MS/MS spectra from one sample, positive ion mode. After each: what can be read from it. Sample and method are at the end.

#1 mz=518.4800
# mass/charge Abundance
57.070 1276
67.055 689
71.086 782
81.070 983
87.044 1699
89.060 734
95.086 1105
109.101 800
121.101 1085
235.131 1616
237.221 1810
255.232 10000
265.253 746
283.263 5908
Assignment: Tentative composition C30H64NO5+. Retention 6.5 min.
Peaks: 283.263 = C18H35O2+ | 265.253 = C18H33O+ | 255.232 = C16H31O2+ | 237.221 = C16H29O+ | 109.101 = C8H13+ | 95.086 = C7H11+ | 87.044 = C4H7O2+ | 81.070 = C6H9+ | 71.086 = C5H11+ | 67.055 = C5H7+ | 57.070 = C4H9+

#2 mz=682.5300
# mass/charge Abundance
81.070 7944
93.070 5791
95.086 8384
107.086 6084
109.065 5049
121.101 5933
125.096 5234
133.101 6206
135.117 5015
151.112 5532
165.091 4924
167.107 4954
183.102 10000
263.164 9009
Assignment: Low-mass fragments fit 151.112 C10H15O+, 135.117 C10H15+, 107.086 C8H11+, 95.086 C7H11+, 93.070 C7H9+, 81.070 C6H9+. No confident formula. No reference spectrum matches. Retention 6.5 min.

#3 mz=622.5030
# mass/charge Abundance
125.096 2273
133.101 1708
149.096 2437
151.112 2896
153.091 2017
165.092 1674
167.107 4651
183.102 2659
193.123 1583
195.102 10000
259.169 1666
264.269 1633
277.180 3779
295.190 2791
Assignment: Tentative composition C37H68NO6+. This ion alone may not settle the call. Retention 6.5 min.
Peaks: 295.190 = C17H27O4+ | 277.180 = C17H25O3+ | 264.269 = C18H34N+ | 259.169 = C17H23O2+ | 195.102 = C11H15O3+ | 193.123 = C12H17O2+ | 183.102 = C10H15O3+ | 167.107 = C10H15O2+ | 165.092 = C10H13O2+ | 153.091 = C9H13O2+ | 151.112 = C10H15O+ | 149.096 = C10H13O+

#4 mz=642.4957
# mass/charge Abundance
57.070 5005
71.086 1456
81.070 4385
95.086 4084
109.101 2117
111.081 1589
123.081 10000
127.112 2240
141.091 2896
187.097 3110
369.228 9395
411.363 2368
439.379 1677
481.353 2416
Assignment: Low-mass fragments fit 111.081 C7H11O+, 109.101 C8H13+, 95.086 C7H11+, 81.070 C6H9+, 71.086 C5H11+, 57.070 C4H9+. Formula candidates: C36H68NO8+, score 0.38. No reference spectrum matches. Retention 6.5 min.

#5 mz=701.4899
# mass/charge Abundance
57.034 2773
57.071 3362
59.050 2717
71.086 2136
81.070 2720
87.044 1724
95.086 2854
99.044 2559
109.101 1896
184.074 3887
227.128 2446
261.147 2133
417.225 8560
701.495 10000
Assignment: Low-mass fragments fit 109.101 C8H13+, 99.044 C5H7O2+, 95.086 C7H11+, 87.044 C4H7O2+, 81.070 C6H9+, 71.086 C5H11+, 59.050 C3H7O+, 57.071 C4H9+, 57.034 C3H5O+. No confident formula. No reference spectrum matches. Retention 6.5 min.

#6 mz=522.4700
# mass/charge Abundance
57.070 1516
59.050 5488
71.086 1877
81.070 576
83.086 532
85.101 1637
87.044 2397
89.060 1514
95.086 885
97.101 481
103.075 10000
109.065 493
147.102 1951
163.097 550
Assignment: Low-mass fragments fit 95.086 C7H11+, 89.060 C4H9O2+, 87.044 C4H7O2+, 85.101 C6H13+, 83.086 C6H11+, 81.070 C6H9+, 71.086 C5H11+, 59.050 C3H7O+, 57.070 C4H9+. Often a marker: 89.060 (polyethylene glycol unit); isomers are possible. No confident formula. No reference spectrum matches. Retention 6.6 min.

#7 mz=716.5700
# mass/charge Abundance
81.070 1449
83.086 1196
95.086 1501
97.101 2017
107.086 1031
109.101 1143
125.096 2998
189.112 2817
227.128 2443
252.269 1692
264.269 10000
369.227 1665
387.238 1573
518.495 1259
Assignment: A weak lead: HexCer 34:1;O3, C40H77NO9, [M+H]+. This scan alone may not settle the call. Retention 6.6 min.
Peaks: 518.495 = C34H64NO2+ | 387.238 = C20H35O7+ | 369.227 = C20H33O6+ | 264.269 = C18H34N+ | 252.269 = C17H34N+ | 227.128 = C12H19O4+ | 189.112 = C9H17O4+ | 109.101 = C8H13+ | 107.086 = C8H11+ | 97.101 = C7H13+ | 95.086 = C7H11+ | 83.086 = C6H11+ | 81.070 = C6H9+

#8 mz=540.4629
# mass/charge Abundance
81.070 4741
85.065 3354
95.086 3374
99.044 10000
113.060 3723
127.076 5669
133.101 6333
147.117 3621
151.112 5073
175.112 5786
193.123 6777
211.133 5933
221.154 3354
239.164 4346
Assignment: Tentative composition C32H62NO5+. Retention 6.6 min.
Peaks: 239.164 = C14H23O3+ | 221.154 = C14H21O2+ | 211.133 = C12H19O3+ | 193.123 = C12H17O2+ | 175.112 = C12H15O+ | 151.112 = C10H15O+ | 147.117 = C11H15+ | 127.076 = C7H11O2+ | 113.060 = C6H9O2+ | 99.044 = C5H7O2+ | 95.086 = C7H11+ | 85.065 = C5H9O+ | 81.070 = C6H9+

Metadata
Sample origin: Homo sapiens
MS platform: Q Exactive
Sample: material: oral cavity; method: C18 positive ESI, Q Exactive; clinical group: healthy; extract: ethanol-water (9:1)
Project: Amerindians UrbanizationGradient
Keywords: feces, urine, skin, urban
